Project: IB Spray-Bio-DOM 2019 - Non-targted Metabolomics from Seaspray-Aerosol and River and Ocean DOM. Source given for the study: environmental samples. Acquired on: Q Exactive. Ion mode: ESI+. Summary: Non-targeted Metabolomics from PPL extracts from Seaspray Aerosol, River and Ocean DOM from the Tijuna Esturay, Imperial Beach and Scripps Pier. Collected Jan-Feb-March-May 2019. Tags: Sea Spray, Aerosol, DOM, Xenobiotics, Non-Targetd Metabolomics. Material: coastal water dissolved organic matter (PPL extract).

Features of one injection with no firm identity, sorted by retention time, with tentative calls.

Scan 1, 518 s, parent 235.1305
weak (≤ 25 %): 203.1067 133.1012 [C10H13+] 147.1169 [C11H15+] 119.0856 [C9H11+] 217.1225 189.1275 105.0699 [C8H9+] 157.1012 [C12H13+] 151.0755 [C9H11O2+] 175.1476 161.1325 [C12H17+] 175.0757 147.0806 [C10H11O+] 207.1379 217.1581 189.1636 107.0856 [C8H11+] 95.0855 [C7H11+] 93.0699 [C7H9+] 135.0805 [C9H11O+] 121.1013 [C9H13+] 143.0855 [C11H11+] 131.0855 [C10H11+] 123.0806 [C8H11O+] 185.0963
strong (> 25 %): 235.1315 [C12H20NaO3+ precursor] 175.1118 [C12H15O+] 161.0962 [C11H13O+]
Annotation: Likely formula C12H20O3 ([M+Na]+, ion C12H20NaO3+). This scan alone may not settle the call. (p = 0.81)

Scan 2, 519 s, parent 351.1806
strong (> 25 %): 351.1798 [C19H27O6+ precursor] 273.1487 [C17H21O3+] 333.2064 319.1541 [C18H23O5+] 213.1276 [C15H17O+] 301.1802 107.0856 [C8H11+] 231.1382 [C15H19O2+] 245.1543 [C16H21O2+] 301.1436 [C18H21O4+] 259.1332 [C16H19O3+] 185.1325 [C14H17+] 159.1171 [C12H15+] 333.1695 [C19H25O5+] 145.1014 [C11H13+] 171.1168 [C13H15+] 199.1118 [C14H15O+] 291.1594 [C17H23O4+] 255.1386 [C17H19O2+] 157.1013 [C12H13+] 119.0856 [C9H11+] 241.1234 [C16H17O2+] 217.1226 [C14H17O2+] 161.0963 [C11H13O+] 123.0805 [C8H11O+] 147.1170 [C11H15+] 133.1013 [C10H13+] 227.1432 [C16H19O+]
Annotation: Likely formula C19H26O6 ([M+H]+, ion C19H27O6+). (p = 0.87)

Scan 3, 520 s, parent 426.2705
weak (≤ 25 %): 131.0704 [C6H11O3+] 139.1119 [C9H15O+] 87.0442 [C4H7O2+] 85.0650 [C5H9O+] 171.1381 [C10H19O2+] 377.1596 89.0598 [C4H9O2+] 183.1378 [C11H19O2+] 121.1012 [C9H13+] 299.1280 133.0859 [C6H13O3+] 359.1483 331.1540 391.1709 317.1388 81.0701 409.1813 349.1649 257.1175 331.1910 211.1129 102.0915 313.1440 179.1068 271.1332 119.0858 215.1077
strong (> 25 %): 145.0861 [C7H13O3+]
Annotation: Ion formula probably C19H40NO9+. (p = 0.75)

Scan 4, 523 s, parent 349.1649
strong (> 25 %): 349.1640 [C19H25O6+ precursor] 331.1910 271.1695 [C18H23O2+] 271.1332 [C17H19O3+] 215.1267 285.1849 229.1227 [C15H17O2+] 275.1478 243.1407 313.1802 157.1013 [C12H13+] 257.1177 [C16H17O3+] 303.1959 289.1437 [C17H21O4+] 145.1013 [C11H13+] 107.0855 [C8H11+] 119.0856 [C9H11+] 257.1539 [C17H21O2+] 133.1012 [C10H13+] 171.1167 [C13H15+] 299.1647 183.1168 [C14H15+] 95.0855 [C7H11+] 159.1170 [C12H15+] 187.1121 [C13H15O+] 215.1068 [C14H15O2+] 173.0961 [C12H13O+] 197.1327 [C15H17+]
Annotation: Ion formula C19H25O6+; adduct and structure open. (p = 1.00)

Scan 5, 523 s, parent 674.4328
weak (≤ 25 %): 89.0598 [C4H9O2+] 133.0860 [C6H13O3+] 139.1118 [C9H15O+] 121.1013 [C9H13+] 229.1434 177.1125 81.0700 273.1707 217.1438 131.0703 93.0700 149.0964 225.1851 87.0442 317.1968 97.0648 97.1013 107.0857 95.0854
strong (> 25 %): 243.1594 [C13H23O4+]
Annotation: Likely formula C31H60O14 ([M+NH4]+, ion C31H64NO14+). (p = 0.80)

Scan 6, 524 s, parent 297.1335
weak (≤ 25 %): 177.0911 [C11H13O2+] 97.1012 [C7H13+] 205.1217 [C13H17O2+] 107.0857 [C8H11+] 203.1275 279.1172 209.0807 [C11H13O4+] 219.1376 [C14H19O2+] 145.0650 [C10H9O+] 265.1433 159.1169 [C12H15+] 135.0805 [C9H11O+] 206.0936 [C12H14O3+•] 191.1067 [C12H15O2+] 109.1013 [C8H13+] 187.1120 [C13H15O+] 145.1014 [C11H13+] 177.0551 [C10H9O3+] 159.0805 [C11H11O+]
strong (> 25 %): 237.1119 [C13H17O4+] 173.0599 205.0861 [C12H13O3+] 221.1174 [C13H17O3+] 189.0910 [C12H13O2+] 265.1057 125.0962 [C8H13O+] 188.0833 [C12H12O2+•] 161.0962 [C11H13O+]
Annotation: Likely formula C15H20O6 ([M+H]+, ion C15H21O6+). (p = 0.89)

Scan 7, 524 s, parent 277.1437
weak (≤ 25 %): 203.1277 83.0857 [C6H11+] 143.1068 [C8H15O2+] 135.0804 [C9H11O+] 217.1224 [C14H17O2+] 153.0911 [C9H13O2+] 235.1693 93.0700 [C7H9+] 259.1330 [C16H19O3+] 171.1017 [C9H15O3+] 199.1120 [C14H15O+] 203.1068 [C13H15O2+] 171.1170 [C13H15+] 245.1169 [C15H17O3+] 81.0701 [C6H9+] 79.0545 [C6H7+] 109.1012 [C8H13+] 231.1383 [C15H19O2+] 259.1694 157.1015 [C12H13+] 193.0499 [C10H9O4+] 161.0962 [C11H13O+] 217.0862 [C13H13O3+]
strong (> 25 %): 125.0962 [C8H13O+] 97.1013 [C7H13+] 74.9999 107.0856 [C8H11+] 277.1446 [C16H21O4+ precursor]
Annotation: Ion formula probably C16H21O4+. (p = 0.82)

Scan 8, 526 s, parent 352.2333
weak (≤ 25 %): 125.0962 [C8H13O+] 97.1012 [C7H13+] 112.1121 179.0916 [C7H15O5+] 321.1916 [C15H29O7+] 99.0441 103.0754 107.0855 161.0812 157.1225 83.0857 81.0701 87.0441 109.1012 335.1786 317.1745 288.2034 119.0704 107.0704 79.0544
strong (> 25 %): 169.1224 [C10H17O2+] 117.0547 [C5H9O3+]
Annotation: Likely formula C16H30O7 ([M+NH4]+, ion C16H34NO7+). (p = 0.88)

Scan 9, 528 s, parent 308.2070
weak (≤ 25 %): 107.0703 [C4H11O3+] 89.0598 [C4H9O2+] 125.0962 [C8H13O+] 107.0855 [C8H11+] 291.2165 135.0652 [C5H11O4+] 97.0648 [C6H9O+] 277.1657 [C13H25O6+] 97.1012 [C7H13+] 93.0700 [C7H9+] 171.1381 [C10H19O2+] 95.0855 [C7H11+] 81.0701 [C6H9+] 185.1536 [C11H21O2+] 83.0857 [C6H11+] 103.0389 [C4H7O3+] 169.1223 [C10H17O2+] 215.1643 [C12H23O3+] 79.0544 [C6H7+] 109.1011 [C8H13+] 111.0806 [C7H11O+] 157.1224 111.1169
strong (> 25 %): 259.1906 117.0547 [C5H9O3+] 153.1275 [C10H17O+] 135.1168 [C10H15+] 197.1536 [C12H21O2+]
Annotation: Ion formula probably C14H30NO6+. (p = 0.72)

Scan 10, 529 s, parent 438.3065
weak (≤ 25 %): 139.1118 [C9H15O+] 421.2782 89.0598 [C4H9O2+] 121.1013 [C9H13+] 201.1483 [C11H21O3+] 93.0701 [C7H9+] 81.0702 [C6H9+] 245.1748 [C13H25O4+] 95.0856 [C7H11+] 133.0859 [C6H13O3+] 117.0547 [C5H9O3+] 99.0440 [C5H7O2+] 389.1562 421.1807 97.0649 [C6H9O+] 403.2162 87.0443 [C4H7O2+] 343.1535 403.1681 109.1013 [C8H13+] 289.2017 [C15H29O5+] 119.0859 [C9H11+] 79.0544 [C6H7+] 329.1390 343.1917 101.0599 [C5H9O2+] 107.0855 [C8H11+]
strong (> 25 %): 183.1381 [C11H19O2+]
Annotation: Likely formula C21H40O8 ([M+NH4]+, ion C21H44NO8+). (p = 0.87)

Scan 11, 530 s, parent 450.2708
weak (≤ 25 %): 412.2850 97.1012 [C7H13+] 157.0862 [C8H13O3+] 107.0855 [C8H11+] 139.0754 [C8H11O2+] 213.1122 [C11H17O4+] 175.0968 [C8H15O4+] 135.0804 [C9H11O+] 171.1019 [C9H15O3+] 81.0700 [C6H9+] 95.0855 [C7H11+] 93.0700 [C7H9+] 109.1012 [C8H13+] 143.1065 [C8H15O2+] 119.0857 [C9H11+] 153.0911 [C9H13O2+] 171.1169 [C13H15+] 145.1016 [C11H13+] 123.0804 [C8H11O+] 401.1559
strong (> 25 %): 227.1278 [C12H19O4+] 415.2335 [C21H35O8+] 245.1384 [C12H21O5+] 189.1122 [C9H17O4+] 450.2663 [C21H40NO9+ precursor] 125.0962 [C8H13O+] 83.0857 [C6H11+] 111.0806 [C7H11O+]
Annotation: Ion formula probably C21H40NO9+.

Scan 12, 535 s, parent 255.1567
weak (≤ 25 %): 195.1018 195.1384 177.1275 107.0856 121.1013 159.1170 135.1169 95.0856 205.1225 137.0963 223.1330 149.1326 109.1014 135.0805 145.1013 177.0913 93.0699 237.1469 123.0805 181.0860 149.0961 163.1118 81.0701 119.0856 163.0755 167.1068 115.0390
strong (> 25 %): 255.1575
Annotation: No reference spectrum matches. No confident formula. Precursor loses H2O to 237.1469.

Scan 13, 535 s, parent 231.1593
weak (≤ 25 %): 163.1118 [C11H15O+] 97.0649 [C6H9O+] 107.0856 [C8H11+] 93.0700 [C7H9+] 95.0856 [C7H11+] 145.1013 [C11H13+] 81.0701 [C6H9+] 121.1013 [C9H13+] 79.0544 [C6H7+] 83.0857 [C6H11+] 109.1012 [C8H13+] 181.1224 [C11H17O2+] 111.1169 [C8H15+] 185.1535 [C11H21O2+] 111.0805 [C7H11O+] 85.0650 [C5H9O+] 217.1439 [C11H21O4+] 171.1167 119.0856 83.0493 199.1327 157.1012 109.0286 185.1326 213.1293
strong (> 25 %): 135.1169 [C10H15+] 153.1275 [C10H17O+] 231.1589 [C12H23O4+ precursor]
Annotation: Tentatively 11-methoxy-11-oxoundecanoic acid, COC(=O)CCCCCCCCCC(=O)O or a related isomer (C12H22O4, [M+H]+). (p = 0.51).
Candidates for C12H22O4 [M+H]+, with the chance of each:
  11-methoxy-11-oxoundecanoic acid, COC(=O)CCCCCCCCCC(=O)O (0.16)
  Dodecanedioic acid, O=C(O)CCCCCCCCCCC(=O)O (0.13)
  none of these (0.71)

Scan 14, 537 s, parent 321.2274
weak (≤ 25 %): 151.0966 [C6H15O4+] 133.0860 [C6H13O3+] 121.1012 [C9H13+] 99.0441 [C5H7O2+] 171.1380 [C10H19O2+] 81.0701 [C6H9+] 93.0699 [C7H9+] 95.0856 [C7H11+] 97.1012 [C7H13+] 97.0648 [C6H9O+] 111.1168 261.1485 303.1594 289.1440 83.0493 229.1226 107.0704 243.1387 201.1279 173.1325 159.1170 275.1645 303.1956 79.0544 145.1011
strong (> 25 %): 183.1381 89.0598 [C4H9O2+] 139.1118 [C9H15O+]
Annotation: Likely formula C16H32O6 ([M+H]+, ion C16H33O6+). (p = 0.94)

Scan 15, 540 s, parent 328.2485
weak (≤ 25 %): 275.1644 310.2379 [C18H32NO3+] 293.1758 311.1873 95.0857 [C7H11+] 117.0547 [C5H9O3+] 149.0960 [C10H13O+] 229.1590 [C16H21O+] 81.0701 [C6H9+] 123.0804 [C8H11O+] 219.1019 247.1695 [C16H23O2+] 141.0911 [C8H13O2+] 191.1066 196.1698 [C12H22NO+] 107.0855 [C8H11+] 165.0914 [C10H13O2+] 99.0804 [C6H11O+] 233.1546 [C15H21O2+] 251.1282 135.1169 [C10H15+] 155.1065 [C9H15O2+] 279.1285 279.1563
strong (> 25 %): 158.1177 [C8H16NO2+] 176.1283 [C8H18NO3+] 328.2515 [C18H34NO4+ precursor] 140.1071 [C8H14NO+]
Annotation: [M+H]+ of C18H33NO4; probably CC(C)CC1NC(=O)CCCCCCCC(C)OC(=O)CC1O or a near isomer. (p = 0.74)

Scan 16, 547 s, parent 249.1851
weak (≤ 25 %): 189.1275 [C13H17O+] 147.1169 [C11H15+] 175.1118 [C12H15O+] 133.1012 [C10H13+] 217.1223 119.0855 [C9H11+] 189.1637 [C14H21+] 191.1431 [C13H19O+] 213.1639 [C16H21+] 171.1169 [C13H15+] 189.0910 217.0866 173.1325 [C13H17+] 231.1376 175.0754 161.1324 [C12H17+] 105.0699 [C8H9+] 207.1014 157.1013 131.0856 147.0805 185.1325 145.1012 165.0547 107.0856
strong (> 25 %): 231.1745 [C16H23O+] 249.1850 [C16H25O2+ precursor] 161.0962 [C11H13O+]
Annotation: Likely formula C16H24O2 ([M+H]+, ion C16H25O2+). (p = 0.82)

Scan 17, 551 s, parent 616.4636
weak (≤ 25 %): 115.0755 [C6H11O2+] 233.1751 [C12H25O4+] 89.0598 [C4H9O2+] 117.0548 [C5H9O3+] 145.0860 [C7H13O3+] 133.0862 [C6H13O3+] 153.1275 [C10H17O+] 135.1167 [C10H15+] 99.0806 [C6H11O+] 97.0648 [C6H9O+] 87.0443 [C4H7O2+] 197.1530 [C12H21O2+] 129.0912 [C7H13O2+] 185.1535 [C11H21O2+] 101.0963 [C6H13O+] 157.1228 [C9H17O2+] 177.1126 95.0857 107.0859 109.1012 81.0701 93.0701 95.0492 291.2162 105.0699
strong (> 25 %): 117.0911 [C6H13O2+] 175.1330 [C9H19O3+] 131.0704 [C6H11O3+]
Annotation: [M+NH4]+ of C30H62O11; probably PPG (10), CC(O)COC(C)COC(C)COC(C)COC(C)COC(C)COC(C)COC(C)COC(C)COC(C)CO or a near isomer. Likely class: Organooxygen compounds. (p = 0.85).
Candidates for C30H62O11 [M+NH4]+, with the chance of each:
  PPG (10), CC(O)COC(C)COC(C)COC(C)COC(C)COC(C)COC(C)COC(C)COC(C)COC(C)CO (0.45)
  CC(O)COC(C)COC(C)COC(C)COC(C)COCC(C)OCC(C)OCC(C)OCC(C)OCC(C)O (0.05)
  none of these (0.50)

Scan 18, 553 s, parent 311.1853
weak (≤ 25 %): 255.1225 [C13H19O5+] 153.0545 [C8H9O3+] 293.1746 [C17H25O4+] 191.1064 [C12H15O2+] 111.0439 [C6H7O2+] 181.0494 [C9H9O4+] 311.1858 [C17H27O5+ precursor] 181.1221 98.9841 125.0595 219.1013 163.1116 143.0103
strong (> 25 %): 209.1171 [C12H17O3+] 237.1120 [C13H17O4+]
Annotation: Likely formula C17H26O5 ([M+H]+, ion C17H27O5+). (p = 0.83)

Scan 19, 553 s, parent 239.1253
weak (≤ 25 %): 207.1017 89.0598 [C4H9O2+] 179.1067 [C11H15O2+] 133.0859 [C6H13O3+] 165.0911 [C10H13O2+] 115.0390 [C5H7O3+] 207.1379 161.1324 123.0804 [C8H11O+] 161.0962 [C11H13O+] 119.0856 [C9H11+] 133.1012 [C10H13+] 83.0493 [C5H7O+] 221.1163 179.1434 121.1012 [C9H13+] 95.0855 [C7H11+] 151.0755 [C9H11O2+] 221.1533 137.0962 [C9H13O+] 81.0700 [C6H9+] 109.1013 [C8H13+] 105.0699 [C8H9+] 147.1169 [C11H15+] 107.0856 [C8H11+] 109.0649 [C7H9O+] 155.0705 [C8H11O3+]
strong (> 25 %): 239.1257 [C11H20NaO4+ precursor]
Annotation: Ion formula probably C11H20NaO4+. This scan alone may not settle the call. (p = 0.86)
